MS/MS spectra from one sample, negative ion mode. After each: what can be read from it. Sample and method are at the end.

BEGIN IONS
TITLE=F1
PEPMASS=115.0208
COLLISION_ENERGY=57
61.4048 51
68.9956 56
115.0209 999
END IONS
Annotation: Likely inorganic or metal-containing ion. A better scan would help confirm this. Confidence 0.78. tR 230 s.

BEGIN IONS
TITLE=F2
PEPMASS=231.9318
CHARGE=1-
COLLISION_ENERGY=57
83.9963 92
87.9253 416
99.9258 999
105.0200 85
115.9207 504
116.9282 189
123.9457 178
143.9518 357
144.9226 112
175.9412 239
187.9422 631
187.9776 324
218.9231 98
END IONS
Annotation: Likely inorganic or metal-containing ion. Confidence 0.80. tR 230 s.

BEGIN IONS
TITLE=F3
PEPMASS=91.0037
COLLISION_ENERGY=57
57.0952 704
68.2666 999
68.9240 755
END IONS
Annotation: Ion formula probably C2H3O4-. A better scan would help confirm this. Some main peaks are unassigned, so the spectrum may be mixed. tR 230 s.

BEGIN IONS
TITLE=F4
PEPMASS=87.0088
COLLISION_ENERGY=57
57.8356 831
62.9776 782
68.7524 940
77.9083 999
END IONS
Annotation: Ion formula C3H3O3-; adduct and structure open. A better scan would help confirm this. Some main peaks are unassigned, so the spectrum may be mixed. tR 230 s.

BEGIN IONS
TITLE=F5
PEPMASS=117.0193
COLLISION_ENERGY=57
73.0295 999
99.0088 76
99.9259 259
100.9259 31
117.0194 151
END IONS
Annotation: Likely Succinic acid, O=C(O)CCC(=O)O (C4H6O4, [M-H]-). Confidence 0.75. tR 233 s.
Annotated peaks: 117.0194 precursor; 99.0088 C4H3O3-; 73.0295 C3H5O2-
Possible structures for C4H6O4 [M-H]- (probability): Succinic acid, O=C(O)CCC(=O)O, p=0.75; other, p=0.25

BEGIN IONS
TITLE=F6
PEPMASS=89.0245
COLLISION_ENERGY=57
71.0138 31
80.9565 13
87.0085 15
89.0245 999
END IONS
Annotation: C3H5O3-; most likely C3H6O3 as [M-H]-. No structure assigned. Confidence 0.90. tR 234 s.
Annotated peaks: 89.0245 precursor; 71.0138 C3H3O2-
Possible structures for C3H6O3 [M-H]- (probability): 1,1-dihydroxypropan-2-one, CC(=O)C(O)O, p=0.26; prop-2-ene-1,1,2-triol, C=C(O)C(O)O, p=0.11; Dihydroxyacetone, O=C(CO)CO, p=0.08; Lactic acid, CC(O)C(=O)O, p=0.07; Methoxyacetic acid, COCC(=O)O, p=0.07; other, p=0.41

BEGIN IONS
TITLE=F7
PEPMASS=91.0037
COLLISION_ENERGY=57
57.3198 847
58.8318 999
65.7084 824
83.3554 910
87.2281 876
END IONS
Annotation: Ion formula probably C2H3O4-. A better scan would help confirm this. Some main peaks are unassigned, so the spectrum may be mixed. tR 234 s.

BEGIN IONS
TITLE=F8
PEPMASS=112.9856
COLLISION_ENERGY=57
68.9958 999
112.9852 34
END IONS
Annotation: Ion formula probably C2H2NaO4-. This ion alone may not settle the call. Confidence 0.70. tR 234 s.
Annotated peaks: 112.9852 precursor; 68.9958 CH2NaO2-

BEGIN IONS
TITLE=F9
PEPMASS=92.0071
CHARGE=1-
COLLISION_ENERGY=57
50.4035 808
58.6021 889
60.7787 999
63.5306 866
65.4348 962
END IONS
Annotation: Ion formula probably C2H3O4-. The selected precursor is its M+1 isotope peak. tR 235 s.

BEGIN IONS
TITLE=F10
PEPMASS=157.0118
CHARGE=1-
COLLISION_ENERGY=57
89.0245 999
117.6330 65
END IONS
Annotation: C4H6NaO5-; most likely C3H6O3 as [M-H+HCOONa]-. No structure assigned. This ion alone may not settle the call. Confidence 0.84. tR 235 s.
Annotated peaks: 89.0245 C3H5O3-

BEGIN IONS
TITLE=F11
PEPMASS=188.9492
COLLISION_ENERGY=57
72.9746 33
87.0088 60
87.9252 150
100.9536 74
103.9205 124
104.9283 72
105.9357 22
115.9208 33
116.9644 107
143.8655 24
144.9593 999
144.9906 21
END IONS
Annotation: Likely inorganic or metal-containing ion. Confidence 0.80. tR 236 s.

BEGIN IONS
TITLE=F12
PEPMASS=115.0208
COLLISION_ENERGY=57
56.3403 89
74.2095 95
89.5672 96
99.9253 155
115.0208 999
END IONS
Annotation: Likely inorganic or metal-containing ion. A better scan would help confirm this. Confidence 0.78. tR 238 s.

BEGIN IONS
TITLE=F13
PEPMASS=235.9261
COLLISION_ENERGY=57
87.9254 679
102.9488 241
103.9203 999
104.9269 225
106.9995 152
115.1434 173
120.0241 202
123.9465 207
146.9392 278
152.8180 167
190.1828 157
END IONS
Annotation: Likely inorganic or metal-containing ion. Confidence 0.80. tR 238 s.

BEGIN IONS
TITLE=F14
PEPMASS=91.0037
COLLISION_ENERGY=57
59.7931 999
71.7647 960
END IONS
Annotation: Ion formula probably C2H3O4-. A better scan would help confirm this. Some main peaks are unassigned, so the spectrum may be mixed. tR 238 s.

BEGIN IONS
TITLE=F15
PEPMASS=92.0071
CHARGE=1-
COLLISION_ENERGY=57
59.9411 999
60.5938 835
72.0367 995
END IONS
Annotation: Ion formula probably C2H3O4-. The selected precursor is its M+1 isotope peak. tR 239 s.

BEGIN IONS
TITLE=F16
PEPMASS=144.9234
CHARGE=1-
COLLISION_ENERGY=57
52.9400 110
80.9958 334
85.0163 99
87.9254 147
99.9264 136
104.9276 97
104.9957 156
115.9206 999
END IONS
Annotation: Likely iron adduct ion: FeC2HO4-. A better scan would help confirm this. Confidence 0.94. The spectrum may be mixed. tR 239 s.

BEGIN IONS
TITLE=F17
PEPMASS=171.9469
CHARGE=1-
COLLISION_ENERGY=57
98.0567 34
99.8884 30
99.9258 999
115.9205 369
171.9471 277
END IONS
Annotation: Likely inorganic or metal-containing ion. A better scan would help confirm this. Confidence 0.78. tR 240 s.

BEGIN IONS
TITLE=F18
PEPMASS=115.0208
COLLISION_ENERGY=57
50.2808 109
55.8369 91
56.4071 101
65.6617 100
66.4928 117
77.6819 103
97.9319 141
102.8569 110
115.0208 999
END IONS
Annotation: Likely inorganic or metal-containing ion. A better scan would help confirm this. Confidence 0.78. tR 242 s.

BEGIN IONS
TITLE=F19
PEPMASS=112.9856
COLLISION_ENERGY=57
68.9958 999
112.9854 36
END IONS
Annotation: Ion formula probably C2H2NaO4-. This ion alone may not settle the call. Confidence 0.78. tR 243 s.
Annotated peaks: 112.9854 precursor; 68.9958 CH2NaO2-

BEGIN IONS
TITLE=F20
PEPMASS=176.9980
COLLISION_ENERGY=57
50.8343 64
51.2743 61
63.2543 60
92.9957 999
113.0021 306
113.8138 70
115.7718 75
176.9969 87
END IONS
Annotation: Ion formula C4H2F5O2-; adduct and structure open. Confidence 0.99. tR 243 s.
Annotated peaks: 176.9969 precursor; 113.0021 C3HF4-; 92.9957 C3F3-

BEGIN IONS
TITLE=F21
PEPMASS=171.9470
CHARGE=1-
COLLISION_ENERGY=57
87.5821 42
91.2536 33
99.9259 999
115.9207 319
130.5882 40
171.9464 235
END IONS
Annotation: Likely inorganic or metal-containing ion. A better scan would help confirm this. Confidence 0.78. tR 244 s.

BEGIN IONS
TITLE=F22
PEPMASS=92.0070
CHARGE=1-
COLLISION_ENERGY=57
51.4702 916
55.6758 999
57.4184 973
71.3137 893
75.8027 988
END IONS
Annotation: Ion formula probably C2H3O4-. The selected precursor is its M+1 isotope peak. tR 245 s.

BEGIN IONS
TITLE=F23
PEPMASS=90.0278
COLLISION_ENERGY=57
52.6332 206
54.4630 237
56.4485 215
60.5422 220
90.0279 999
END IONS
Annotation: Ion formula probably C3H5O3-. The selected precursor is its M+1 isotope peak. tR 246 s.

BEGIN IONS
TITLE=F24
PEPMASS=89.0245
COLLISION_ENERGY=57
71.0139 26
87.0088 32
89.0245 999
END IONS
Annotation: Ion formula C3H5O3-; adduct and structure open. A better scan would help confirm this. tR 246 s.

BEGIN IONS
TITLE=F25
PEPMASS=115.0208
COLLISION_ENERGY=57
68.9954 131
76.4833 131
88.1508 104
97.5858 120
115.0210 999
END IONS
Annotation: Likely inorganic or metal-containing ion. A better scan would help confirm this. Confidence 0.78. tR 246 s.

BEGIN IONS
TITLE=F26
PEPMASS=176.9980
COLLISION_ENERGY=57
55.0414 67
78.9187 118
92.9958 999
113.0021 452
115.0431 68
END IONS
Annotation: Ion formula probably C4H2F5O2-. Confidence 0.82. tR 247 s.
Annotated peaks: 113.0021 C3HF4-; 92.9958 C3F3-

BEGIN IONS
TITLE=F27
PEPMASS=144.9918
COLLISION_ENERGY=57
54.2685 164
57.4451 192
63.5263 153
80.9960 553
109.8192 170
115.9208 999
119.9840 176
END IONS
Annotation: Ion formula probably C3HF4O2-. Some main peaks are unassigned, so the spectrum may be mixed. The spectrum may be mixed. tR 249 s.

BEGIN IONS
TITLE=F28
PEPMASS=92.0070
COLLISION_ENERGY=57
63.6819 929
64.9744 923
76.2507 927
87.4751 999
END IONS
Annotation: Ion formula probably C2H3O4-. The selected precursor is its M+1 isotope peak. tR 251 s.

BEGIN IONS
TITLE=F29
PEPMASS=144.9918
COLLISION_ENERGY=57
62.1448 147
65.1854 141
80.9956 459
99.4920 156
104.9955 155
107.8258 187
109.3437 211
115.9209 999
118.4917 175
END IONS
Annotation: Ion formula probably C3HF4O2-. A better scan would help confirm this. Some main peaks are unassigned, so the spectrum may be mixed. The spectrum may be mixed. tR 253 s.

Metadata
Acquired on: Thermo Q Exactive HF hybrid Orbitrap
Run type: blank
Project: Evolutionary genomics identifies host-directed therapeutics to treat intracellular bacterial infections
